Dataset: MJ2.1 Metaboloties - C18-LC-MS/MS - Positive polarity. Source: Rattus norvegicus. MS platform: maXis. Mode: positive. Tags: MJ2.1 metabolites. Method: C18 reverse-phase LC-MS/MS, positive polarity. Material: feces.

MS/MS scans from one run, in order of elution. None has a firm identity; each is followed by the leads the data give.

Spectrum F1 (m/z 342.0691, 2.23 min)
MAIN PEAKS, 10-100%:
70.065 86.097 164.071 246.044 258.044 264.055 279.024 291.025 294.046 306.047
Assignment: By mass alone: 86.097 C5H12N+, 70.065 C4H8N+. No confident formula. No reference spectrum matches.

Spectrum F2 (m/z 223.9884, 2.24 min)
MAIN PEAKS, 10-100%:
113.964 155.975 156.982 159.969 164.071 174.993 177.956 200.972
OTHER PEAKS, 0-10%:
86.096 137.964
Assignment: Reads as inorganic or metal-containing ion. Estimated probability 0.80.

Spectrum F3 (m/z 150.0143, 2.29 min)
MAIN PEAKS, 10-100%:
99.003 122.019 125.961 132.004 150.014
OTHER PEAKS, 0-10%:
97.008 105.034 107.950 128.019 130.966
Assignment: Neutral losses: H2O to 132.004, CO to 122.019. No confident formula. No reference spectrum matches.

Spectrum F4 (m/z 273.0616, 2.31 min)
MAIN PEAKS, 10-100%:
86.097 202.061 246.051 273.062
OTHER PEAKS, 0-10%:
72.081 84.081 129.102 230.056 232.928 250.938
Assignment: Reads as metal adduct ion. Estimated probability 0.52.

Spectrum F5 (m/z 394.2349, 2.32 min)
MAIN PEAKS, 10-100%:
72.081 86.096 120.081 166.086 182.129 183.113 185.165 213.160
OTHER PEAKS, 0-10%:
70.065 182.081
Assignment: Likely formula C20H31N3O5 ([M+H]+, ion C20H32N3O5+). Estimated probability 0.98.
Fragment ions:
70.065: C4H8N+
72.081: C4H10N+
86.096: C5H12N+
120.081: C8H10N+
166.086: C9H12NO2+
182.081: C9H12NO3+
182.129: C9H16N3O+
183.113: C9H15N2O2+
185.165: C10H21N2O+
213.160: C11H21N2O2+
Possible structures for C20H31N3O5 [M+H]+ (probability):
Ile-Val-Tyr, CCC(C)C(N)C(=O)NC(C(=O)NC(Cc1ccc(O)cc1)C(=O)O)C(C)C 0.06
Val-Ile-Tyr, CCC(C)C(NC(=O)C(N)C(C)C)C(=O)NC(Cc1ccc(O)cc1)C(=O)O 0.05
other 0.89

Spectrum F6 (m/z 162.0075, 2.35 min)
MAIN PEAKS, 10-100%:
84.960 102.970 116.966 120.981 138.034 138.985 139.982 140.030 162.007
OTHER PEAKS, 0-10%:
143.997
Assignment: Reads as inorganic or metal-containing ion. Estimated probability 0.80.

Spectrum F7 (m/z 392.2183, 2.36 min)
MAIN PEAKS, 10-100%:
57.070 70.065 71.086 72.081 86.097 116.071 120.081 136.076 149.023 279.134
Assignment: Tentatively Tyr-Leu-Pro, CC(C)CC(NC(=O)C(N)Cc1ccc(O)cc1)C(=O)N1CCCC1C(=O)O or a related isomer (C20H29N3O5, [M+H]+). Estimated probability 0.52.
Fragment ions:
57.070: C4H9+
70.065: C4H8N+
71.086: C5H11+
72.081: C4H10N+
86.097: C5H12N+
116.071: C5H10NO2+
120.081: C8H10N+
136.076: C8H10NO+
149.023: C8H5O3+
279.134: C14H19N2O4+

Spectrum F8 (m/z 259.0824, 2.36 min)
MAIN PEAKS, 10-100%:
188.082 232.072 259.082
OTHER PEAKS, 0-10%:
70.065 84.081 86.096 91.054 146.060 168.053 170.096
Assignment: Likely formula C12H10N4O3 ([M+H]+, ion C12H11N4O3+). A better scan would help confirm this. Estimated probability 0.91.
Fragment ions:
91.054: C7H7+
146.060: C9H8NO+
168.053: C7H8N2O3+•
188.082: C10H10N3O+
232.072: C11H10N3O3+
259.082: precursor
Possible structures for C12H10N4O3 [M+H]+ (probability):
8-methoxy-7-methyl-1H-benzo[g]pteridine-2,4-dione, COc1cc2nc3[nH]c(=O)[nH]c(=O)c3nc2cc1C 0.09
11-hydroxylumichrome, Cc1cc2nc3[nH]c(=O)[nH]c(=O)c3nc2cc1CO 0.06
other 0.85

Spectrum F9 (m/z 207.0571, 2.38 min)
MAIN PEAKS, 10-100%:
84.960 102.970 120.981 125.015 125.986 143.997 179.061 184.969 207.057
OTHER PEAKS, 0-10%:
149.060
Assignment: The ion is C12H12ClO+. Another ion of the same compound would help confirm this. Some main peaks are unassigned, so the spectrum may be mixed.

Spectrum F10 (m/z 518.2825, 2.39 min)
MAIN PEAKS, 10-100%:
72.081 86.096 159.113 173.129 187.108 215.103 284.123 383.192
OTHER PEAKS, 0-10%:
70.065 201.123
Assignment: Best ion formula, uncertain: C22H40N5O9+. This spectrum alone may not be enough to confirm it. Estimated probability 0.52.
Fragment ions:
70.065: C4H8N+
72.081: C4H10N+
86.096: C5H12N+
159.113: C7H15N2O2+
173.129: C8H17N2O2+
187.108: C8H15N2O3+
201.123: C9H17N2O3+
215.103: C9H15N2O4+
383.192: C17H27N4O6+

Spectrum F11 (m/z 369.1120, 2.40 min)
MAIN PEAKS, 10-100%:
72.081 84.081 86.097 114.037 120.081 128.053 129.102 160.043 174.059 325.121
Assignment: [M+H]+ of C16H20N2O6S; best candidate, uncertain: CC1(C)SC(C(NC(=O)C(O)c2ccccc2)C(=O)O)NC1C(=O)O. Estimated probability 0.63.
Fragment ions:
72.081: C4H10N+
84.081: C5H10N+
86.097: C5H12N+
114.037: C5H8NS+
120.081: C8H10N+
128.053: C6H10NS+
129.102: C6H13N2O+
160.043: C6H10NO2S+
174.059: C7H12NO2S+
325.121: C15H21N2O4S+
Possible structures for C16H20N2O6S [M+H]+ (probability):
CC1(C)SC(C(NC(=O)C(O)c2ccccc2)C(=O)O)NC1C(=O)O 0.63
other 0.37

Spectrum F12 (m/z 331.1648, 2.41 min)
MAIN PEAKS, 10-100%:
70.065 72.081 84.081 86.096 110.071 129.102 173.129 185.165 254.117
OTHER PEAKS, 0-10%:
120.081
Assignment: Best ion formula, uncertain: C18H23N2O4+. Another ion of the same compound would help confirm this. Estimated probability 0.50.
Fragment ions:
70.065: C4H8N+
72.081: C4H10N+
84.081: C5H10N+
86.096: C5H12N+
120.081: C8H10N+
129.102: C6H13N2O+
173.129: C8H17N2O2+
254.117: C16H16NO2+

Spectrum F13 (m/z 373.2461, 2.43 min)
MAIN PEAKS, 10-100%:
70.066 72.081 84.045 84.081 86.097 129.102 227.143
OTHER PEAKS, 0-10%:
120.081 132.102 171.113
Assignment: Likely formula C17H32N4O5 ([M+H]+, ion C17H33N4O5+). A better scan would help confirm this. Estimated probability 0.77.
Fragment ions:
70.066: C4H8N+
72.081: C4H10N+
84.045: C4H6NO+
84.081: C5H10N+
86.097: C5H12N+
120.081: C8H10N+
129.102: C6H13N2O+
132.102: C6H14NO2+
171.113: C8H15N2O2+

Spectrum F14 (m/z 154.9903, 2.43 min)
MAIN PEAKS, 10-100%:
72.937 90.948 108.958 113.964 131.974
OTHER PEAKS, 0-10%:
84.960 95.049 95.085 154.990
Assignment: Reads as inorganic or metal-containing ion. Estimated probability 0.80.

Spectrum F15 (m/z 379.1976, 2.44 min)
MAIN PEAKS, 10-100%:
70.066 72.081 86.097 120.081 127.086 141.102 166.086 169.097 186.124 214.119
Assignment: Tentatively Asn-Val-Phe, CC(C)C(NC(=O)C(N)CC(N)=O)C(=O)NC(Cc1ccccc1)C(=O)O or a related isomer (C18H26N4O5, [M+H]+). Class: Polypeptides. Estimated probability 0.68.
Fragment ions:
70.066: C4H8N+
72.081: C4H10N+
86.097: C5H12N+
120.081: C8H10N+
127.086: C6H11N2O+
141.102: C7H13N2O+
166.086: C9H12NO2+
169.097: C8H13N2O2+
186.124: C8H16N3O2+
214.119: C9H16N3O3+
Possible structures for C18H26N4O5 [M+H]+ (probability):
Asn-Val-Phe, CC(C)C(NC(=O)C(N)CC(N)=O)C(=O)NC(Cc1ccccc1)C(=O)O 0.68
other 0.32

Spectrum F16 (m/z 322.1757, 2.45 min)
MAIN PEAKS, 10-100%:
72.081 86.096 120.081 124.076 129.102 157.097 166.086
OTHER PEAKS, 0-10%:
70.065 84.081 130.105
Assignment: Tentatively Val-Gly-Phe, CC(C)C(N)C(=O)NCC(=O)NC(Cc1ccccc1)C(=O)O or a related isomer (C16H23N3O4, [M+H]+). Estimated probability 0.67.
Fragment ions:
70.065: C4H8N+
72.081: C4H10N+
86.096: C5H12N+
120.081: C8H10N+
124.076: C7H10NO+
129.102: C6H13N2O+
157.097: C7H13N2O2+
166.086: C9H12NO2+
Possible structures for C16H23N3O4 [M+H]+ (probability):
Val-Gly-Phe, CC(C)C(N)C(=O)NCC(=O)NC(Cc1ccccc1)C(=O)O 0.67
other 0.33

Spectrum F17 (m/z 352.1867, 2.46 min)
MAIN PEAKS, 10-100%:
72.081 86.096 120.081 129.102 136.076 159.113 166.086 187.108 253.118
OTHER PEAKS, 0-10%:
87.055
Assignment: Tentatively Val-Ser-Phe, CC(C)C(N)C(=O)NC(CO)C(=O)NC(Cc1ccccc1)C(=O)O or a related isomer (C17H25N3O5, [M+H]+). Class: Polypeptides. Estimated probability 0.70.
Fragment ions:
72.081: C4H10N+
86.096: C5H12N+
87.055: C3H7N2O+
120.081: C8H10N+
129.102: C6H13N2O+
136.076: C8H10NO+
159.113: C7H15N2O2+
166.086: C9H12NO2+
187.108: C8H15N2O3+
253.118: C12H17N2O4+
Possible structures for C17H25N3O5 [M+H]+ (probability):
Val-Ser-Phe, CC(C)C(N)C(=O)NC(CO)C(=O)NC(Cc1ccccc1)C(=O)O 0.70
Ser-Val-Phe, CC(C)C(NC(=O)C(N)CO)C(=O)NC(Cc1ccccc1)C(=O)O 0.04
other 0.26

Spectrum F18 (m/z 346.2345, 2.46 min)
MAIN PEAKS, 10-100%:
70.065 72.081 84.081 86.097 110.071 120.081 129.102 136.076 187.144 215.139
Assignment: Tentatively Thr-Leu-Ile, CCC(C)C(NC(=O)C(CC(C)C)NC(=O)C(N)C(C)O)C(=O)O or a related isomer (C16H31N3O5, [M+H]+). Estimated probability 0.52.
Fragment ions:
70.065: C4H8N+
72.081: C4H10N+
84.081: C5H10N+
86.097: C5H12N+
110.071: C5H8N3+
120.081: C8H10N+
129.102: C6H13N2O+
136.076: C8H10NO+
187.144: C9H19N2O2+
215.139: C10H19N2O3+
Possible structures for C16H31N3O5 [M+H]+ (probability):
Thr-Ile-Ile, CCC(C)C(NC(=O)C(NC(=O)C(N)C(C)O)C(C)CC)C(=O)O 0.18
Thr-Leu-Ile, CCC(C)C(NC(=O)C(CC(C)C)NC(=O)C(N)C(C)O)C(=O)O 0.05
Thr-Ile-Leu, CCC(C)C(NC(=O)C(N)C(C)O)C(=O)NC(CC(C)C)C(=O)O 0.04
other 0.73

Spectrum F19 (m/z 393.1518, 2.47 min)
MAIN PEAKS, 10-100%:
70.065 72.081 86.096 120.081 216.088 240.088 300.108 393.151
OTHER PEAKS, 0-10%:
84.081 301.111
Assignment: [M+H]+ of C16H20N6O6; best candidate, uncertain: COC(=O)NC(C(=O)OC)C(O)Cc1c(C)nc2n(C)c3nc[nH]c3c(=O)n12. Estimated probability 0.65.
Fragment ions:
70.065: C4H8N+
72.081: C4H10N+
84.081: C5H10N+
86.096: C5H12N+
120.081: C8H10N+
216.088: C10H10N5O+
240.088: C12H10N5O+
300.108: C14H14N5O3+
393.151: precursor
Possible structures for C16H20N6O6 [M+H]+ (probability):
COC(=O)NC(C(=O)OC)C(O)Cc1c(C)nc2n(C)c3nc[nH]c3c(=O)n12 0.65
other 0.35

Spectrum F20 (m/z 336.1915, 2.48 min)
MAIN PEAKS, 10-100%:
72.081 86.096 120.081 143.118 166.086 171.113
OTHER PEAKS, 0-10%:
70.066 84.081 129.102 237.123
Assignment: Tentatively Ala-Val-Phe, CC(N)C(=O)NC(C(=O)NC(Cc1ccccc1)C(=O)O)C(C)C or a related isomer (C17H25N3O4, [M+H]+). Estimated probability 0.53.
Fragment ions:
70.066: C4H8N+
72.081: C4H10N+
84.081: C5H10N+
86.096: C5H12N+
120.081: C8H10N+
129.102: C6H13N2O+
143.118: C7H15N2O+
166.086: C9H12NO2+
171.113: C8H15N2O2+
237.123: C12H17N2O3+
Possible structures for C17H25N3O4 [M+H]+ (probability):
Ala-Val-Phe, CC(N)C(=O)NC(C(=O)NC(Cc1ccccc1)C(=O)O)C(C)C 0.25
Val-Ala-Phe, CC(NC(=O)C(N)C(C)C)C(=O)NC(Cc1ccccc1)C(=O)O 0.07
other 0.68

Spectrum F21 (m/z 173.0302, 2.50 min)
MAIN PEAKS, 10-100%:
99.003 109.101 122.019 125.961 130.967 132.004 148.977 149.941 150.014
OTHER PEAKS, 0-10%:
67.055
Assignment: Reads as inorganic or metal-containing ion. A better scan would help confirm this. Estimated probability 0.78.

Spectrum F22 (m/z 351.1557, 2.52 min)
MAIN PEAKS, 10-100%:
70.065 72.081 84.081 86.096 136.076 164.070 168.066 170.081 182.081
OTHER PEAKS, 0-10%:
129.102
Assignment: By mass alone: 170.081 C8H12NO3+, 168.066 C8H10NO3+, 136.076 C8H10NO+, 129.102 C6H13N2O+, 86.096 C5H12N+, 84.081 C5H10N+, 72.081 C4H10N+, 70.065 C4H8N+. Ranked ion formulas (unconfirmed): C17H23N2O6+ 0.16. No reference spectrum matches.

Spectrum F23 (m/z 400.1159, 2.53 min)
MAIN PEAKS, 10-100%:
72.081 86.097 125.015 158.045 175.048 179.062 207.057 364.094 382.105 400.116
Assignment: Best ion formula, uncertain: C18H23ClNO7+. Estimated probability 0.66.
Fragment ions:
72.081: C4H10N+
86.097: C5H12N+
125.015: C7H6Cl+
158.045: C6H8NO4+
179.062: C11H12Cl+
207.057: C12H12ClO+
364.094: C18H19ClNO5+
382.105: C18H21ClNO6+
400.116: precursor
Possible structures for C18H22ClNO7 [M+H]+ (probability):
O=C(NC1(c2ccccc2Cl)CCCCC1=O)C1OC(O)C(O)C(O)C1O (in silico) 0.08
O=C(O)C1OC(NC2(c3ccccc3Cl)CCCCC2=O)C(O)C(O)C1O (in silico) 0.03
other 0.89

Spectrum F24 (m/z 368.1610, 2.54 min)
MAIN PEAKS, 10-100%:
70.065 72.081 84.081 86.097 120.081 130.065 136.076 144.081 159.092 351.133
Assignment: [M+H]+ of C20H21N3O4; probably Tryptophyltyrosine, NC(Cc1c[nH]c2ccccc12)C(=O)NC(Cc1ccc(O)cc1)C(=O)O or a near isomer. Estimated probability 0.72.
Fragment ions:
70.065: C4H8N+
72.081: C4H10N+
84.081: C5H10N+
86.097: C5H12N+
120.081: C8H10N+
130.065: C9H8N+
136.076: C8H10NO+
144.081: C10H10N+
159.092: C10H11N2+
351.133: C20H19N2O4+
Possible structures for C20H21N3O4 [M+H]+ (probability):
Tryptophyltyrosine, NC(Cc1c[nH]c2ccccc12)C(=O)NC(Cc1ccc(O)cc1)C(=O)O 0.72
other 0.28

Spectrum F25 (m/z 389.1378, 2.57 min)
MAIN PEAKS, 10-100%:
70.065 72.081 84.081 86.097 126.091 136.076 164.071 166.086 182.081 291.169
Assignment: By mass alone: 136.076 C8H10NO+, 126.091 C7H12NO+, 86.097 C5H12N+, 84.081 C5H10N+, 72.081 C4H10N+, 70.065 C4H8N+. Ranked ion formulas (unconfirmed): C16H25N2O7S+ 0.19. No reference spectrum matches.

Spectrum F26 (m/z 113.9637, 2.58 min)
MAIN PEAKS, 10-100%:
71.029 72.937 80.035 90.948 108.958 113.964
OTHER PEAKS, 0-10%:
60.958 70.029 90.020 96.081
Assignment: Likely iron adduct ion: FeC2H4NO+. Estimated probability 0.97.

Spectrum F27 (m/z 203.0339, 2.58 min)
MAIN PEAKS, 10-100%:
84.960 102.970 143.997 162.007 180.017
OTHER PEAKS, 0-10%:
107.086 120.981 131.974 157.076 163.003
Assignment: Likely calcium adduct ion: CaC5H11N2O4+. Estimated probability 0.66.

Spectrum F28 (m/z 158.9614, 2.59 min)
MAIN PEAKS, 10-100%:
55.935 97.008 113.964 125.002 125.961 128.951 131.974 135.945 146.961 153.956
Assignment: Reads as inorganic or metal-containing ion. Estimated probability 0.80.

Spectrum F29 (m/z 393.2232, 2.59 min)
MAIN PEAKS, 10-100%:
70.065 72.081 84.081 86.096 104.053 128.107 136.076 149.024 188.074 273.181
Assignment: Likely formula C17H32N2O8 ([M+H]+, ion C17H33N2O8+). A better scan would help confirm this. Estimated probability 0.72.
Fragment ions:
70.065: C4H8N+
72.081: C4H10N+
84.081: C5H10N+
86.096: C5H12N+
128.107: C7H14NO+
136.076: C8H10NO+
149.024: C8H5O3+
273.181: C13H25N2O4+

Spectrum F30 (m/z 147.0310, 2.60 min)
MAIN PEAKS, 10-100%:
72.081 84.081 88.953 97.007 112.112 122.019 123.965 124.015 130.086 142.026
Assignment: No confident formula. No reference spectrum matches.

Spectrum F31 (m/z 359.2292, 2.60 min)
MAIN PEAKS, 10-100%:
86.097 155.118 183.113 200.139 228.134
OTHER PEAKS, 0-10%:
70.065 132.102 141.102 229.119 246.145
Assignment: Tentatively Leu-Asn-Ile, CCC(C)C(NC(=O)C(CC(N)=O)NC(=O)C(N)CC(C)C)C(=O)O or a related isomer (C16H30N4O5, [M+H]+). Estimated probability 0.52.
Fragment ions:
70.065: C4H8N+
86.097: C5H12N+
132.102: C6H14NO2+
141.102: C7H13N2O+
155.118: C8H15N2O+
183.113: C9H15N2O2+
200.139: C9H18N3O2+
228.134: C10H18N3O3+
229.119: C10H17N2O4+
246.145: C10H20N3O4+
Possible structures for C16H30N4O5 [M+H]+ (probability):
Leu-Asn-Ile, CCC(C)C(NC(=O)C(CC(N)=O)NC(=O)C(N)CC(C)C)C(=O)O 0.17
Ile-Asn-Ile, CCC(C)C(N)C(=O)NC(CC(N)=O)C(=O)NC(C(=O)O)C(C)CC 0.12
Ile-Asn-Leu, CCC(C)C(N)C(=O)NC(CC(N)=O)C(=O)NC(CC(C)C)C(=O)O 0.07
Leu-Asn-Leu, CC(C)CC(N)C(=O)NC(CC(N)=O)C(=O)NC(CC(C)C)C(=O)O 0.06
other 0.58

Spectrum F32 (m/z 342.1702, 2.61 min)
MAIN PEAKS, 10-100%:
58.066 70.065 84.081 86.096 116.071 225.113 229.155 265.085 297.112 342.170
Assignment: The ion is C20H24NO4+. Estimated probability 1.00.
Fragment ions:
58.066: C3H8N+
70.065: C4H8N+
84.081: C5H10N+
86.096: C5H12N+
116.071: C5H10NO2+
225.113: C12H17O4+
265.085: C17H13O3+
297.112: C18H17O4+
342.170: precursor
Possible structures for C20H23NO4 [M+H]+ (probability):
Magnoflorine, COc1cc2c3c(c1[O-])-c1c(ccc(OC)c1O)CC3[N+](C)(C)CC2 0.30
other 0.70

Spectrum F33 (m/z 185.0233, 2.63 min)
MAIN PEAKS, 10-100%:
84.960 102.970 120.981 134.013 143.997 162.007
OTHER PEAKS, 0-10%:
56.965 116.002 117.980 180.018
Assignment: Likely calcium adduct ion: CaC5H9N2O3+. Estimated probability 0.93.

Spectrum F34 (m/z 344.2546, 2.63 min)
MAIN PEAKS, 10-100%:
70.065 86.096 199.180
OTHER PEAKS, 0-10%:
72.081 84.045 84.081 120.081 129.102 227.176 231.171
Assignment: Tentatively Leu-Ile-Val, CCC(C)C(NC(=O)C(N)CC(C)C)C(=O)NC(C(=O)O)C(C)C or a related isomer (C17H33N3O4, [M+H]+). Estimated probability 0.52.
Fragment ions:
70.065: C4H8N+
72.081: C4H10N+
84.081: C5H10N+
86.096: C5H12N+
120.081: C8H10N+
129.102: C6H13N2O+
199.180: C11H23N2O+
227.176: C12H23N2O2+
Possible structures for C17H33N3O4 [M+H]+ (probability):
Ile-Ile-Val, CCC(C)C(N)C(=O)NC(C(=O)NC(C(=O)O)C(C)C)C(C)CC 0.18
Leu-Ile-Val, CCC(C)C(NC(=O)C(N)CC(C)C)C(=O)NC(C(=O)O)C(C)C 0.07
Ile-Leu-Val, CCC(C)C(N)C(=O)NC(CC(C)C)C(=O)NC(C(=O)O)C(C)C 0.07
Leu-Leu-Val, CC(C)CC(N)C(=O)NC(CC(C)C)C(=O)NC(C(=O)O)C(C)C 0.05
other 0.63
